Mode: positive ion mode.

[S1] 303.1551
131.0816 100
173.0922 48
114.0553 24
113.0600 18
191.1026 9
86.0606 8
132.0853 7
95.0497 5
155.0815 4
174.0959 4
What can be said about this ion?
Likely CC(=O)NC(CCCN(O)C(=O)C=C(C)CCO)C(=O)O (C13H22N2O6, [M+H]+). (p = 0.71). Observed at 96 s.
Chance of each structure for C13H22N2O6 [M+H]+: CC(=O)NC(CCCN(O)C(=O)C=C(C)CCO)C(=O)O: 71%; none of these: 29%
Peak assignments: 191.1026: C7H15N2O4+ (*N(O)CCCC(NC(C)=O)C(=O)O); 173.0922: C7H13N2O3+; 155.0815: C7H11N2O2+; 131.0816: C5H11N2O2+; 114.0553: C5H8NO2+; 113.0600: C6H9O2+ (*C(=O)C=C(C)CCO); 95.0497: C6H7O+; 86.0606: C4H8NO+

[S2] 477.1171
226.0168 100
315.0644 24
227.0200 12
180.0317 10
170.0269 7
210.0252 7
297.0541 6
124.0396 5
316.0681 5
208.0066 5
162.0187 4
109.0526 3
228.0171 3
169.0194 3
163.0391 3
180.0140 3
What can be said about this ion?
Ion C18H25N2O11S+, likely [M+H]+ of C18H24N2O11S; structure open. (p = 0.74). Observed at 96 s.
Peak assignments: 315.0644: C12H15N2O6S+; 297.0541: C12H13N2O5S+; 226.0168: C9H8NO4S+; 210.0252: C5H8NO8+; 208.0066: C9H6NO3S+; 170.0269: C7H8NO2S+; 124.0396: C6H6NO2+

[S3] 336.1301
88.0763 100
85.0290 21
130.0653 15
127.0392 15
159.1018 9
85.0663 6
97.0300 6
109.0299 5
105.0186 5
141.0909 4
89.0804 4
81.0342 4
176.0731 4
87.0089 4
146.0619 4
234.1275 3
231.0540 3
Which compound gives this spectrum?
Best ion formula, uncertain: C13H22NO9+. (p = 0.68). Observed at 98 s.
Peak assignments: 159.1018: C8H15O3+; 141.0909: C8H13O2+; 130.0653: C9H8N+; 127.0392: C6H7O3+; 105.0186: C3H5O4+; 88.0763: C4H10NO+; 85.0290: C4H5O2+

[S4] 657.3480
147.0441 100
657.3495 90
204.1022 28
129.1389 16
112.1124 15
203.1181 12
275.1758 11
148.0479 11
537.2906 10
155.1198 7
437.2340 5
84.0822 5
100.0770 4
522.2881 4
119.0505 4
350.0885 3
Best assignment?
Best ion formula, uncertain: C34H49N4O9+. (p = 0.74). Observed at 98 s.
Chance of each structure for C34H48N4O9 [M+H]+: O=C1CC(c2ccc(O)cc2)NCCCNCCCCN(C(=O)C=Cc2ccc(OC3OC(CO)C(O)C(O)C3O)cc2)CCCN1 (in silico): 11%; O=C1CC(c2ccc(OC3OC(CO)C(O)C(O)C3O)cc2)NCCCNCCCCN(C(=O)C=Cc2ccc(O)cc2)CCCN1 (in silico): 3%; none of these: 86%
Peak assignments: 657.3495: C34H49N4O9+ (precursor); 537.2906: C26H41N4O8+; 522.2881: C31H40NO6+; 437.2340: C27H33O5+; 275.1758: C16H23N2O2+; 204.1022: C12H14NO2+; 203.1181: C12H15N2O+; 147.0441: C9H7O2+; 129.1389: C7H17N2+; 112.1124: C7H14N+

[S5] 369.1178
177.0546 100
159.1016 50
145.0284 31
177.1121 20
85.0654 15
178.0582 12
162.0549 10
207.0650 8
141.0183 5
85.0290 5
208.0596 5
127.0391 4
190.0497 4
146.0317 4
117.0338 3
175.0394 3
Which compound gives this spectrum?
[M+H]+ of C17H20O9; a weak lead is 3-O-Feruloylquinic acid, COc1cc(C=CC(=O)OC2CC(O)(C(=O)O)CC(O)C2O)ccc1O or something close to it. (p = 0.68). Observed at 99 s.
Chance of each structure for C17H20O9 [M+H]+: 4-Feruloylquinic acid, COc1cc(C=CC(=O)OC2C(O)CC(O)(C(=O)O)CC2O)ccc1O: 16%; 3-O-Feruloylquinic acid, COc1cc(C=CC(=O)OC2CC(O)(C(=O)O)CC(O)C2O)ccc1O: 12%; Methyl chlorogenate, COC(=O)C1(O)CC(O)C(O)C(OC(=O)C=Cc2ccc(O)c(O)c2)C1: 4%; none of these: 68%
Peak assignments: 207.0650: C11H11O4+; 177.0546: C10H9O3+; 159.1016: C8H15O3+; 145.0284: C9H5O2+; 141.0183: C6H5O4+; 127.0391: C6H7O3+; 85.0654: C5H9O+; 85.0290: C4H5O2+

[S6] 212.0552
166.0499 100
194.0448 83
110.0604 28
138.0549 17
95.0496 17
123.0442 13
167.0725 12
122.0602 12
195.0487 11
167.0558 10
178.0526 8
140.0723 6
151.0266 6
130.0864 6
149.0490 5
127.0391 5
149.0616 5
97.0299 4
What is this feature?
Tentatively DIMBOA, COc1ccc2c(c1)OC(O)C(=O)N2O (C9H9NO5, [M+H]+). (p = 0.55). Observed at 99 s.
Chance of each structure for C9H9NO5 [M+H]+: DIMBOA, COc1ccc2c(c1)OC(O)C(=O)N2O: 55%; N-hydroxy-N-(2-hydroxy-4-methoxyphenyl)-2-oxoacetamide, COc1ccc(N(O)C(=O)C=O)c(O)c1: 4%; none of these: 41%
Peak assignments: 194.0448: C9H8NO4+ (loss of H2O); 166.0499: C8H8NO3+ (loss of CH2O2); 138.0549: C7H8NO2+ (loss of C2H2O3); 127.0391: C6H7O3+ (loss of C3H3NO2); 123.0442: C7H7O2+ (loss of C2H3NO3); 122.0602: C7H8NO+ (loss of C2H2O4); 110.0604: C6H8NO+; 95.0496: C6H7O+

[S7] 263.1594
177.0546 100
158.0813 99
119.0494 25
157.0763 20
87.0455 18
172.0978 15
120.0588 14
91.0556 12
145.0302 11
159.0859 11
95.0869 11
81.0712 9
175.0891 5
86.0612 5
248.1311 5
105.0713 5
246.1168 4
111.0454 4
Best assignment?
Best ion formula, uncertain: C11H23N2O5+. A better scan would help confirm this. Observed at 101 s.

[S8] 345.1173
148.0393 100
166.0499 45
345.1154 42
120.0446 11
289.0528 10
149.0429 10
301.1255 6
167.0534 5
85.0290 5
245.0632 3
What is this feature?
Best ion formula, uncertain: C13H22NaO9+. This ion alone may not settle the call. Some main peaks are unassigned, so the spectrum may be mixed. Observed at 102 s.

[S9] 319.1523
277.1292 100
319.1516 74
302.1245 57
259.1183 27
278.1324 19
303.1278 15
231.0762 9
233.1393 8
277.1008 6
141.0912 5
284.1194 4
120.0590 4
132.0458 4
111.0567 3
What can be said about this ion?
Best ion formula, uncertain: C14H19N6O3+. (p = 0.77). Observed at 104 s.
Peak assignments: 319.1516: C14H19N6O3+ (precursor); 302.1245: C14H16N5O3+ (loss of NH3); 277.1292: C13H17N4O3+ (loss of CH2N2); 259.1183: C13H15N4O2+ (loss of CH4N2O); 233.1393: C12H17N4O+ (loss of C2H2N2O2); 231.0762: C12H11N2O3+ (loss of C2H8N4); 141.0912: C8H13O2+

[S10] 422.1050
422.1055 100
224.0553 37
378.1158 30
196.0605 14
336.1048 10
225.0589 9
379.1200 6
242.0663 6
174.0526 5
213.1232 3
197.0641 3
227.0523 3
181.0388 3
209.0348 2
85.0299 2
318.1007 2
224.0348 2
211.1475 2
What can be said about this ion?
Ion C17H21NNaO10+, likely [M+Na]+ of C17H21NO10; structure open. A better scan would help confirm this. (p = 0.88). Observed at 106 s.
Peak assignments: 422.1055: C17H21NNaO10+ (precursor); 378.1158: C16H21NNaO8+ (loss of CO2); 336.1048: C14H19NNaO7+ (loss of C3H2O3); 242.0663: C10H12NO6+; 227.0523: C8H12NaO6+; 224.0553: C10H10NO5+; 196.0605: C9H10NO4+; 174.0526: C8H9NNaO2+

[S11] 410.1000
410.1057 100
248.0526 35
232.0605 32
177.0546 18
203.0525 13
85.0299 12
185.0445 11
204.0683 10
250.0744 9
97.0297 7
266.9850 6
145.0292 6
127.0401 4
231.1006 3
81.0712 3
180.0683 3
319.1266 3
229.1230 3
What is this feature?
Unknown. Observed at 107 s.

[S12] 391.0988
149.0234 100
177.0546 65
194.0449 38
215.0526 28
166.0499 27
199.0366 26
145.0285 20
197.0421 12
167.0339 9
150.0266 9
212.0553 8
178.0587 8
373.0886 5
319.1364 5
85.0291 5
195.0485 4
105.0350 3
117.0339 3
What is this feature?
Low-mass fragments fit 85.0291 C4H5O2+. Candidate ion formulas, none certain: C15H23N2O6S2+ (score 0.29, explains 95%). Observed at 110 s.

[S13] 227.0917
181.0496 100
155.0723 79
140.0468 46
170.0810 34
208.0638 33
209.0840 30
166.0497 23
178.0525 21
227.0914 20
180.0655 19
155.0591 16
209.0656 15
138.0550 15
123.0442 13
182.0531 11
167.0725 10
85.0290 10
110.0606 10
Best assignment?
Ion formula C11H15O5+; adduct and structure open. A better scan would help confirm this. Some main peaks are unassigned, so the spectrum may be mixed. Observed at 110 s.

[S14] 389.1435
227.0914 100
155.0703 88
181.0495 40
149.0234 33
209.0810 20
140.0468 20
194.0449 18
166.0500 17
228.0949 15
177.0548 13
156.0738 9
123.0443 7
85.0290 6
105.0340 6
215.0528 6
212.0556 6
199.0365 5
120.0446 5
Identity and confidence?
[M+H]+ of C17H24O10; a weak lead is COc1cc(C(=O)CCOC2OC(CO)C(O)C(O)C2O)cc(OC)c1O or something close to it. (p = 0.51). Observed at 112 s.
Peak assignments: 227.0914: C11H15O5+; 209.0810: C11H13O4+; 181.0495: C9H9O4+; 177.0548: C10H9O3+; 155.0703: C8H11O3+; 149.0234: C8H5O3+; 140.0468: C7H8O3+•; 123.0443: C7H7O2+; 105.0340: C7H5O+; 85.0290: C4H5O2+

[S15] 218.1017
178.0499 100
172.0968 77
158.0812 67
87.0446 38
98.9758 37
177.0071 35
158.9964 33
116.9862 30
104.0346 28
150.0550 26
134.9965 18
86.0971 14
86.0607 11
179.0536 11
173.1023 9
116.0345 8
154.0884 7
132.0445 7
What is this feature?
Ion C9H16NO5+, likely [M+H]+ of C9H15NO5; structure open. Some main peaks are unassigned, so the spectrum may be mixed. Observed at 114 s.

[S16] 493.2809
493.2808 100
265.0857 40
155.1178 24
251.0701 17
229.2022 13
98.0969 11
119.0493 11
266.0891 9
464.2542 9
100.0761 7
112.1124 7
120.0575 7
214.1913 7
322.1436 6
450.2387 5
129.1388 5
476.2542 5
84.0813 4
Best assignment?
[M+H]+ of C28H36N4O4; a weak lead is O=C1C2c3cc(ccc3OC2c2ccc(O)cc2)C2CC(O)=NCCCN1CCCCNCCCN2 or something close to it. Class: 2-arylbenzofuran flavonoids. (p = 0.52). Observed at 118 s.
Chance of each structure for C28H36N4O4 [M+H]+: O=C1C2c3cc(ccc3OC2c2ccc(O)cc2)C2CC(O)=NCCCN1CCCCNCCCN2: 35%; O=C1CC2NCCCNCCCCN(CCCN1)C(=O)C=Cc1ccc(O)c(c1)Oc1ccc2cc1: 12%; O=C1CC2NCCCNCCCCN(CCCN1)C(=O)C1c3c(cccc32)OC1c1ccc(O)cc1: 11%; O=C1CC2NCCCCNCCCN(CCCN1)C(=O)C1c3cc2ccc3OC1c1ccc(O)cc1: 6%; none of these: 36%
Peak assignments: 493.2808: C28H37N4O4+ (precursor); 476.2542: C28H34N3O4+ (loss of NH3); 464.2542: C27H34N3O4+ (loss of CH3N); 450.2387: C26H32N3O4+ (loss of C2H5N); 322.1436: C20H20NO3+; 265.0857: C17H13O3+; 251.0701: C16H11O3+; 229.2022: C11H25N4O+; 214.1913: C11H24N3O+; 155.1178: C8H15N2O+; 129.1388: C7H17N2+; 120.0575: C8H8O+•; 119.0493: C8H7O+; 112.1124: C7H14N+; 100.0761: C5H10NO+; 98.0969: C6H12N+; 84.0813: C5H10N+

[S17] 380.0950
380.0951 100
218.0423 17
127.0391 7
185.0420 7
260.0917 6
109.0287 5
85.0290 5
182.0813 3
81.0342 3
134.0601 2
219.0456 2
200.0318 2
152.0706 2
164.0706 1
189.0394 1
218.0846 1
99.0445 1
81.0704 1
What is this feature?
Best ion formula, uncertain: C15H19NNaO9+. (p = 0.51). Observed at 119 s.
Peak assignments: 380.0951: C15H19NNaO9+ (precursor); 260.0917: C14H14NO4+; 218.0423: C9H9NNaO4+; 200.0318: C9H7NNaO3+; 189.0394: C7H9O6+; 185.0420: C6H10NaO5+; 182.0813: C9H12NO3+; 164.0706: C9H10NO2+; 152.0706: C8H10NO2+; 134.0601: C8H8NO+; 127.0391: C6H7O3+; 109.0287: C6H5O2+; 99.0445: C5H7O2+; 85.0290: C4H5O2+; 81.0704: C6H9+; 81.0342: C5H5O+

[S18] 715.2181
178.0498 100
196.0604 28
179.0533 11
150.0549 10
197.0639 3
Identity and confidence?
Best ion formula, uncertain: C30H39N2O18+. (p = 0.84). Observed at 119 s.
Peak assignments: 196.0604: C9H10NO4+; 178.0498: C9H8NO3+; 150.0549: C8H8NO2+

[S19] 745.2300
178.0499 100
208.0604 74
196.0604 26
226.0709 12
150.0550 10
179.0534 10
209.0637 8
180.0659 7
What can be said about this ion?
Candidate ion formulas, none certain: C32H45N2O14S2+ (score 0.09, explains 100%). Observed at 120 s.

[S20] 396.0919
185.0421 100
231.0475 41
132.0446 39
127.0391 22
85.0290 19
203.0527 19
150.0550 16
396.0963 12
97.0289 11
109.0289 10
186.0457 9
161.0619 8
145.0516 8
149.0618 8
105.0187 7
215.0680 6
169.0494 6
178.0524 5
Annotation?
[M+Na]+ of C15H19NO10; a weak lead is DIMBOA + O-Hex, COc1ccc2c(c1)OC(OC1OC(CO)C(O)C(O)C1O)C(=O)N2O or something close to it. A better scan would help confirm this. (p = 0.53). Observed at 122 s.
Chance of each structure for C15H19NO10 [M+Na]+: DIMBOA + O-Hex, COc1ccc2c(c1)OC(OC1OC(CO)C(O)C(O)C1O)C(=O)N2O: 53%; none of these: 47%
Peak assignments: 231.0475: C7H12NaO7+; 215.0680: C11H12NaO3+; 203.0527: C6H12NaO6+; 185.0421: C6H10NaO5+; 169.0494: C8H9O4+; 150.0550: C8H8NO2+; 132.0446: C8H6NO+; 127.0391: C6H7O3+; 109.0289: C6H5O2+; 105.0187: C3H5O4+; 97.0289: C5H5O2+; 85.0290: C4H5O2+

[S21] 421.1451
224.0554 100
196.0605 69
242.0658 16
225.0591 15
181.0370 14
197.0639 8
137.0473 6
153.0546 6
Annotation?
Likely COc1ccc2c(c1OC)OC(OC1OC(CO)C(O)C(O)C1O)C(=O)N2O or a close isomer (C16H21NO11, [M+NH4]+). Class: Organooxygen compounds. (p = 0.72). Observed at 123 s.
Chance of each structure for C16H21NO11 [M+NH4]+: COc1ccc2c(c1OC)OC(OC1OC(CO)C(O)C(O)C1O)C(=O)N2O: 72%; none of these: 28%
Peak assignments: 242.0658: C10H12NO6+; 224.0554: C10H10NO5+; 196.0605: C9H10NO4+; 181.0370: C8H7NO4+•; 153.0546: C8H9O3+

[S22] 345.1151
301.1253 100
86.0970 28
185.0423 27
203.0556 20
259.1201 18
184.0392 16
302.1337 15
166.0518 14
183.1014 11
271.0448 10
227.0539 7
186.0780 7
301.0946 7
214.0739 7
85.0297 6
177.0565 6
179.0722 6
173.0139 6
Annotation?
Losses from the precursor: CO2 to 301.1253. Low-mass fragments fit 86.0970 C5H12N+. Observed at 126 s.

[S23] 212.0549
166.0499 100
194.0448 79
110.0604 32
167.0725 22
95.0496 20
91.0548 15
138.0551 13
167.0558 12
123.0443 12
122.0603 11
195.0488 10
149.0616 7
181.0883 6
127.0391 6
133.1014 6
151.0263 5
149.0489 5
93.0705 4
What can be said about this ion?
Likely DIMBOA, COc1ccc2c(c1)OC(O)C(=O)N2O (C9H9NO5, [M+H]+). Class: Benzoxazines. (p = 0.77). Observed at 127 s.
Chance of each structure for C9H9NO5 [M+H]+: DIMBOA, COc1ccc2c(c1)OC(O)C(=O)N2O: 77%; none of these: 23%
Peak assignments: 194.0448: C9H8NO4+ (loss of H2O); 166.0499: C8H8NO3+ (loss of CH2O2); 138.0551: C7H8NO2+ (loss of C2H2O3); 127.0391: C6H7O3+ (loss of C3H3NO2); 123.0443: C7H7O2+ (loss of C2H3NO3); 122.0603: C7H8NO+ (loss of C2H2O4); 110.0604: C6H8NO+; 95.0496: C6H7O+; 93.0705: C7H9+; 91.0548: C7H7+

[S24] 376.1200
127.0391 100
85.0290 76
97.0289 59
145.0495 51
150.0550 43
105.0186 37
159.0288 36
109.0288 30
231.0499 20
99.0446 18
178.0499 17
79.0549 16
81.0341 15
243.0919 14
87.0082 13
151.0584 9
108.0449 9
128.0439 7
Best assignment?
Low-mass fragments fit 109.0288 C6H5O2+, 108.0449 C6H6NO+, 105.0186 C3H5O4+, 99.0446 C5H7O2+, 97.0289 C5H5O2+, 87.0082 C3H3O3+, 85.0290 C4H5O2+, 81.0341 C5H5O+, 79.0549 C6H7+. Observed at 127 s.

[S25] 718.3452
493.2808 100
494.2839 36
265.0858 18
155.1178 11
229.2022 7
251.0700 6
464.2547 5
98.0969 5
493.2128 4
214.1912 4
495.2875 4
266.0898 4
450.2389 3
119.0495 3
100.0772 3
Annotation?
Not annotated. Observed at 128 s.

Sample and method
Sample origin: Zea mays
Instrument: Q-Exactive
Study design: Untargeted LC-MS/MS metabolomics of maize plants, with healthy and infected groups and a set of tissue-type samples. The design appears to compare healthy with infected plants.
Health: healthy
Method: Q-Exactive LC-MS/MS
Project: 3D-Maize I
Tags: Maize, Metabolomics, LC-MS/MS
Accession: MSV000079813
